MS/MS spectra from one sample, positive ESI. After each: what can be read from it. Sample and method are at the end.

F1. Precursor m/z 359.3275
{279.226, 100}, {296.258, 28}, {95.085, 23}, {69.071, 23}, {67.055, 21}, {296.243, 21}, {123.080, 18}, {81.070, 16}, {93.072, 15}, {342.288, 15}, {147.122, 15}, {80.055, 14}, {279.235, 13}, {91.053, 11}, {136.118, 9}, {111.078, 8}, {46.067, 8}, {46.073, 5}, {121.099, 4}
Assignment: Low-mass fragments fit 69.071 C5H9+, 67.055 C5H7+. No confident formula. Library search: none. RT = 5.3 min

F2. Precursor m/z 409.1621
{409.161, 100} = precursor, {149.020, 20} = C6H6NaO3+, {373.179, 15}, {121.026, 13} = C5H6NaO2+, {261.037, 12}, {100.114, 9}, {351.209, 7}, {107.054, 6}, {80.048, 5}
Assignment: Best ion formula, uncertain: C22H26NaO6+. This ion alone may not settle the call. (p = 0.69). RT = 5.4 min

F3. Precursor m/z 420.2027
{119.049, 100} = C8H7O+, {283.115, 44} = C14H19O6+ (loss of C8H11NO), {265.104, 12}, {91.056, 8} = C7H7+, {69.036, 6}, {137.058, 5}, {111.047, 4}, {83.052, 3}, {129.055, 3}, {147.068, 3}, {93.070, 2}, {201.118, 2}, {101.058, 2}, {229.083, 1}
Assignment: Likely formula C22H26O7 ([M+NH4]+, ion C22H30NO7+). (p = 0.89). RT = 5.3 min

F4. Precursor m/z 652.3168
{155.070, 100} = C8H11O3+, {652.320, 89} = precursor, {259.118, 66} = C12H19O6+, {291.142, 55} = C13H23O7+, {69.035, 54} = C4H5O+, {549.257, 48} = C25H41O13+ (loss of C4H9NO2), {635.308, 48}, {431.206, 36}, {377.182, 34} = C17H29O9+, {345.154, 32} = C16H25O8+, {241.112, 29}, {549.233, 27} = C28H37O11+ (loss of CH13NO4), {517.219, 21}, {173.077, 19}, {273.130, 19} = C20H17O+, {463.214, 16} = C21H35O11+ (loss of C8H15NO4), {163.074, 14}, {241.101, 12} = C19H13+, {635.263, 11}, {327.143, 11} = C16H23O7+, {345.138, 8} = C12H25O11+, {205.105, 6} = C9H17O5+
Assignment: Best ion formula, uncertain: C29H50NO15+. Class: Carboxylic acids and derivatives. A better scan would help confirm this. (p = 0.74). RT = 5.3 min

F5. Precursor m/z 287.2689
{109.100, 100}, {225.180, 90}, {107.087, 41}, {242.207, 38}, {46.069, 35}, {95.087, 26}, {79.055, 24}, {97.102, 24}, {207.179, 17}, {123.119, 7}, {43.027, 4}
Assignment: Low-mass fragments fit 97.102 C7H13+, 79.055 C6H7+. No confident formula. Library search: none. RT = 5.3 min

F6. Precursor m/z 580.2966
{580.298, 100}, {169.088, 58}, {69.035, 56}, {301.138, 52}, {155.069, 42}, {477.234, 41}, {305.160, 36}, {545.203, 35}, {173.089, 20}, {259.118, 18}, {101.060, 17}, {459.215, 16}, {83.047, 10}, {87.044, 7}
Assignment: Low-mass fragments fit 87.044 C4H7O2+, 69.035 C4H5O+. No confident formula. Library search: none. RT = 5.4 min

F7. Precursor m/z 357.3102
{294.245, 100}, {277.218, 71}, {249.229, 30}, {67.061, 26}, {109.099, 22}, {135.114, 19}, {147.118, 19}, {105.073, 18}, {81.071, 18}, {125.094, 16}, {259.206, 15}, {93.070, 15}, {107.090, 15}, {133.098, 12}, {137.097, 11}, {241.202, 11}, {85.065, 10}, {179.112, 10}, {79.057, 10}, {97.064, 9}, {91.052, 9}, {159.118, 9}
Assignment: Low-mass fragments fit 147.118 C11H15+, 137.097 C9H13O+, 81.071 C6H9+. No confident formula. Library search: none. RT = 5.3 min

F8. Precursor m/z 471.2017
{351.123, 100} = C21H19O5+ (loss of C5H12O3), {337.107, 55} = C20H17O5+ (loss of C6H14O3), {319.096, 54}, {471.202, 46} = precursor, {305.076, 39}, {167.068, 25}, {291.104, 25} = C19H15O3+ (loss of C7H16O5), {203.105, 20} = C13H15O2+, {435.187, 17}, {221.119, 16} = C13H17O3+, {304.074, 15}, {290.093, 14}, {309.108, 14}, {220.086, 14}, {320.109, 13}, {453.189, 12} = C26H29O7+ (loss of H2O), {369.137, 12}, {277.089, 11} = C18H13O3+ (loss of C8H18O5), {215.070, 11} = C13H11O3+, {249.092, 11} = C17H13O2+, {259.075, 10} = C18H11O2+, {287.070, 9}
Assignment: Best ion formula, uncertain: C26H31O8+. (p = 0.60). RT = 5.3 min.
Possible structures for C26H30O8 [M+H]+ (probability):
- COCC1OC(=O)c2coc3c2C1(C)C1=C(C3=O)C2CCC(=O)C2(C)CC1OC(=O)CC(C)C: 0.20
- CCCCC(=O)OC1CC2(C)C(=O)CCC2C2=C1C1(C)c3c(coc3C2=O)C(=O)OC1COC: 0.15
- Wortmannin C, CCC(C)C(=O)OC1CC2(C)C(=O)CCC2C2=C1C1(C)c3c(coc3C2=O)C(=O)OC1COC: 0.13
- something else: 0.52

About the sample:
Source given for the study: unidentified soil organisms
Instrument: TripleTOF 5600
Material: soil
Method: positive mode, TripleTOF 5600
Data set: Nitrogen deposition soil samples
Tags: untargeted soil metabolomics
